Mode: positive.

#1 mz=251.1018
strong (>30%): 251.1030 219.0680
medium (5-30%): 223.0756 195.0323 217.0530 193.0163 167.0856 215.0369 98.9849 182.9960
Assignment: Not annotated. The spectrum may be mixed. RT 13.5 min. Energy setting: 32.

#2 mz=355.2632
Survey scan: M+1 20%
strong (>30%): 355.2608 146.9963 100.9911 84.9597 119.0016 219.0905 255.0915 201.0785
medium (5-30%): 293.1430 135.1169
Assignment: Fragments with one fitting formula: 135.1169 C10H15+. RT 13.6 min. Energy setting: 32.

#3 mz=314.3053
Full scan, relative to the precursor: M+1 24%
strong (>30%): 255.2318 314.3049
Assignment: [M]+ of C19H40NO2; a weak lead is trimethyl(2-tetradecanoyloxyethyl)azanium, CCCCCCCCCCCCCC(=O)OCC[N+](C)(C)C or something close to it. RT 13.6 min. Energy setting: 32.
Ranked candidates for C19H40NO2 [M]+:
- 0.54 trimethyl(2-tetradecanoyloxyethyl)azanium, CCCCCCCCCCCCCC(=O)OCC[N+](C)(C)C
- 0.46 not listed
Peak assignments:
- m/z 255.2318 C16H31O2+ loss of C3H9N
- m/z 314.3049 C19H40NO2+ precursor

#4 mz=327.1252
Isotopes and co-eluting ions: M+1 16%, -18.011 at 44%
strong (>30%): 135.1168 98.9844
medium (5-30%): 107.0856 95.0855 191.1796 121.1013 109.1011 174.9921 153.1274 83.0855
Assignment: Fragments with one fitting formula: 153.1274 C10H17O+, 135.1168 C10H15+, 121.1013 C9H13+, 109.1011 C8H13+, 107.0856 C8H11+, 95.0855 C7H11+, 83.0855 C6H11+. RT 13.6 min. Energy setting: 32.

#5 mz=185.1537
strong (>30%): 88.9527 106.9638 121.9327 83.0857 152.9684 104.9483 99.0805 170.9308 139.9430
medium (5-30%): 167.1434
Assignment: Ion C11H21O2+, likely [M+H]+ of C11H20O2; structure open. Much of the strong signal is not assigned to this ion. The spectrum may be mixed. RT 13.7 min. Energy setting: 32.

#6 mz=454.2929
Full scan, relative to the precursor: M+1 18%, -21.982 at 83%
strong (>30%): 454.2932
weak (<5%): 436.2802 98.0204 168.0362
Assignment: The ion is C26H41NNaO4+. This ion alone may not settle the call. RT 13.6 min. Energy setting: 32.

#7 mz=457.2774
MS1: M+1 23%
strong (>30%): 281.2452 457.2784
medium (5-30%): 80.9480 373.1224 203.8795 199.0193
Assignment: Best ion formula, uncertain: C22H42NaO8+. RT 13.8 min. Energy setting: 32.
Ranked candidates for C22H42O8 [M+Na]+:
- 0.30 CCCCCCCCCCCC(=O)OCC(O)C1OCC(OCCO)C1OCCO
- 0.70 not listed
Peak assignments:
- m/z 281.2452 C16H34NaO2+
- m/z 457.2784 C22H42NaO8+ precursor

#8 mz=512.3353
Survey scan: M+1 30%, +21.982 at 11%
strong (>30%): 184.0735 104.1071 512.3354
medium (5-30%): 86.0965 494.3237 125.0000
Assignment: Tentatively the lipid LPC 16:0;O (C24H50NO8P, [M+H]+). RT 13.6 min. Energy setting: 32.
Peak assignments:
- m/z 86.0965 C5H12N+
- m/z 104.1071 C5H14NO+
- m/z 125.0000 C2H6O4P+
- m/z 184.0735 C5H15NO4P+
- m/z 494.3237 C24H49NO7P+ loss of H2O
- m/z 512.3354 C24H51NO8P+ precursor

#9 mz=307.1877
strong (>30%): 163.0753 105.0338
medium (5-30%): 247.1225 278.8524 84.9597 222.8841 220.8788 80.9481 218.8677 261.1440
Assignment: Best ion formula, uncertain: C16H28NaO4+. This ion alone may not settle the call. The spectrum may be mixed. RT 13.7 min. Energy setting: 32.
Peak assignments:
- m/z 105.0338 C7H5O+
- m/z 163.0753 C10H11O2+

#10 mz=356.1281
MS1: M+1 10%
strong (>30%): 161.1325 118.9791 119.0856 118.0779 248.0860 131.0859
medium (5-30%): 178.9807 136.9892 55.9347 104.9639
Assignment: Probably not a sample metabolite as such: iron adduct ion, FeC16H28O5+. RT 13.5 min. Energy setting: 32.

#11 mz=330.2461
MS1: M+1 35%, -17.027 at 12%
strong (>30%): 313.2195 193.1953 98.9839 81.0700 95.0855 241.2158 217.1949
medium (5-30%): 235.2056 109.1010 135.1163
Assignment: Losses from the precursor: NH3 to 313.2195. Fragments with one fitting formula: 109.1010 C8H13+, 95.0855 C7H11+, 81.0700 C6H9+. RT 13.6 min. Energy setting: 32.

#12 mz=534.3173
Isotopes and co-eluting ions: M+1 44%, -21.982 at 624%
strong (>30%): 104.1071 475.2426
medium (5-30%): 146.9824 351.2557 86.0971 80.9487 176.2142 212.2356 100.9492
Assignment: Tentatively the lipid LPC 16:0;O (C24H50NO8P, [M+Na]+). RT 13.6 min. Energy setting: 32.
Peak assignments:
- m/z 86.0971 C5H12N+
- m/z 104.1071 C5H14NO+
- m/z 146.9824 C2H5NaO4P+
- m/z 475.2426 C21H41NaO8P+ loss of C3H9N

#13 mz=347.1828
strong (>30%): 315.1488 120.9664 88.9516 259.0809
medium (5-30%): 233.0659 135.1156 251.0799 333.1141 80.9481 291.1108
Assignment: Unknown. The spectrum may be mixed. RT 13.5 min. Energy setting: 32.

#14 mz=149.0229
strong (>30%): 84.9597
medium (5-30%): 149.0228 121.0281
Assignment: The ion is C8H5O3+. Possibly formed in the source. Much of the strong signal is not assigned to this ion. The spectrum may be mixed. RT 13.8 min. Energy setting: 32.

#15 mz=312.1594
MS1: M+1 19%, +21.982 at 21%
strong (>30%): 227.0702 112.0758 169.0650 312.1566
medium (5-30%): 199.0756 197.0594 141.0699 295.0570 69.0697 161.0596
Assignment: [M+H]+ of C19H21NO3, probably Piperettine, O=C(C=CC=CC=Cc1ccc2c(c1)OCO2)N1CCCCC1. RT 13.7 min. Energy setting: 32.
Ranked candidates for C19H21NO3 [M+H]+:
- 0.71 Piperettine, O=C(C=CC=CC=Cc1ccc2c(c1)OCO2)N1CCCCC1
- 0.29 not listed
Peak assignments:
- m/z 69.0697 C5H9+
- m/z 112.0758 C6H10NO+ (*C(=O)N1CCCCC1)
- m/z 141.0699 C11H9+
- m/z 161.0596 C10H9O2+
- m/z 169.0650 C12H9O+
- m/z 197.0594 C13H9O2+
- m/z 199.0756 C13H11O2+ (*C=CC=CC=Cc1ccc2c(c1)OCO2)
- m/z 227.0702 C14H11O3+ (*C(=O)C=CC=CC=Cc1ccc2c(c1)OCO2)
- m/z 312.1566 C19H22NO3+ precursor

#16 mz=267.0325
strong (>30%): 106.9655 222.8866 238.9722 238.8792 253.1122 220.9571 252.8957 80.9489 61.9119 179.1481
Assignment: Reads as inorganic or metal-containing ion. The spectrum may be mixed. RT 13.8 min. Energy setting: 32.

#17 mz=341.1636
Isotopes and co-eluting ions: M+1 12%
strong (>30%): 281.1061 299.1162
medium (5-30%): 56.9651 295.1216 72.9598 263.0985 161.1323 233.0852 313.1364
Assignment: Losses from the precursor: C3H6 to 299.1162, C2H6O to 295.1216. Fragments with one fitting formula: 161.1323 C12H17+. RT 13.5 min. Energy setting: 32.

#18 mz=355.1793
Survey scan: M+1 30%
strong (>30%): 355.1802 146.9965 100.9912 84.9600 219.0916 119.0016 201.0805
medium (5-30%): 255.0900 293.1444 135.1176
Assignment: Probably not a sample metabolite as such: calcium adduct ion, CaC17H31O5+. RT 13.8 min. Energy setting: 32.

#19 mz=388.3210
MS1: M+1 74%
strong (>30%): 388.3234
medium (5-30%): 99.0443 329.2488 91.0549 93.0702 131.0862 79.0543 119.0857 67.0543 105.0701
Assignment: Losses from the precursor: C3H9N to 329.2488. Fragments with one fitting formula: 131.0862 C10H11+, 119.0857 C9H11+, 105.0701 C8H9+, 99.0443 C5H7O2+, 93.0702 C7H9+, 79.0543 C6H7+, 67.0543 C5H7+. RT 13.8 min. Energy setting: 32.

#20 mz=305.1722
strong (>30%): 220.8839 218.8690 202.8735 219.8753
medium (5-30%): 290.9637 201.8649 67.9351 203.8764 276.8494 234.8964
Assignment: Best ion formula, uncertain: C16H26NaO4+. This ion alone may not settle the call. Much of the strong signal is not assigned to this ion. The spectrum may be mixed. RT 13.7 min. Energy setting: 32.

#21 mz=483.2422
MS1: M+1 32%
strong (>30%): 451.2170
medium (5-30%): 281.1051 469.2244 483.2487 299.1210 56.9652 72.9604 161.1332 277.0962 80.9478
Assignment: Losses from the precursor: CH4O to 451.2170. Fragments with one fitting formula: 161.1332 C12H17+. RT 13.5 min. Energy setting: 32.

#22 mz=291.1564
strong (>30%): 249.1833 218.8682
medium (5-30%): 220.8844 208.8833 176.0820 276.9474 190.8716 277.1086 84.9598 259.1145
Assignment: Reads as inorganic or metal-containing ion. A better scan would help confirm this. The spectrum may be mixed. RT 13.7 min. Energy setting: 32.

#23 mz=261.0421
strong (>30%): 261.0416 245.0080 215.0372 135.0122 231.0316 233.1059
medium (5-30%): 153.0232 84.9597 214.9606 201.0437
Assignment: Losses from the precursor: CH2O to 231.0316, CH2O2 to 215.0372. The spectrum may be mixed. RT 13.5 min. Energy setting: 32.

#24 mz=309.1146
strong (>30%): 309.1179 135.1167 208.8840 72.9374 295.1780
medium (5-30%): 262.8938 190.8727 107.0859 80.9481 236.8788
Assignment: Fragments with one fitting formula: 135.1167 C10H15+, 107.0859 C8H11+. The spectrum may be mixed. RT 13.6 min. Energy setting: 32.

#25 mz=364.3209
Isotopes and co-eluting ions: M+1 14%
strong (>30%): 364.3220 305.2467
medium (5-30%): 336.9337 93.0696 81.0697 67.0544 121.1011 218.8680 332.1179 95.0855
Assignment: Ion C23H42NO2+, likely [M]+ of C23H42NO2; structure open. RT 13.8 min. Energy setting: 32.
Peak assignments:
- m/z 67.0544 C5H7+
- m/z 81.0697 C6H9+
- m/z 93.0696 C7H9+
- m/z 95.0855 C7H11+
- m/z 121.1011 C9H13+
- m/z 305.2467 C20H33O2+ loss of C3H9N
- m/z 364.3220 C23H42NO2+ precursor

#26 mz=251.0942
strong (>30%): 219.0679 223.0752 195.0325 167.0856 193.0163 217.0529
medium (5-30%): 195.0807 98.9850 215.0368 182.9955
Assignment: Ranked ion formulas (unconfirmed): C12H16N2O2P+ (59% of fragment height). Losses from the precursor: CH4O to 219.0679, C4H8 to 195.0325. The spectrum may be mixed. RT 13.5 min. Energy setting: 32.

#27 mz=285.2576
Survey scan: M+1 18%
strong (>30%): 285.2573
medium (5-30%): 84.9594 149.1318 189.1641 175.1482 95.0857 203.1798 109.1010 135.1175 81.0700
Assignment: Best ion formula, uncertain: C21H33+. RT 13.8 min. Energy setting: 32.
Peak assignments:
- m/z 81.0700 C6H9+
- m/z 95.0857 C7H11+
- m/z 109.1010 C8H13+
- m/z 135.1175 C10H15+
- m/z 149.1318 C11H17+
- m/z 175.1482 C13H19+
- m/z 189.1641 C14H21+ loss of C7H12
- m/z 203.1798 C15H23+ loss of C6H10
- m/z 285.2573 C21H33+ precursor

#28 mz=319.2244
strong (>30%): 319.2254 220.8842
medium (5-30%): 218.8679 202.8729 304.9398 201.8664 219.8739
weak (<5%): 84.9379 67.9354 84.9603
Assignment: Unassigned. The spectrum may be mixed. RT 13.7 min. Energy setting: 32.

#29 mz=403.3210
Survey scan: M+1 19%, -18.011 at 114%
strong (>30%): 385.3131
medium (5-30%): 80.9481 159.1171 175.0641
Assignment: Best ion formula, uncertain: C26H43O3+. This ion alone may not settle the call. RT 13.6 min. Energy setting: 32.

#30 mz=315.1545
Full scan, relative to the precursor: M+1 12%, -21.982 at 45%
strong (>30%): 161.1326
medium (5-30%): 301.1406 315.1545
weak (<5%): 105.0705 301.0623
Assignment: Fragments with one fitting formula: 161.1326 C12H17+. RT 13.5 min. Energy setting: 32.

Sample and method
Source: Homo sapiens
Mass spectrometer: Thermo Q Exactive HF-X Orbitrap
Sample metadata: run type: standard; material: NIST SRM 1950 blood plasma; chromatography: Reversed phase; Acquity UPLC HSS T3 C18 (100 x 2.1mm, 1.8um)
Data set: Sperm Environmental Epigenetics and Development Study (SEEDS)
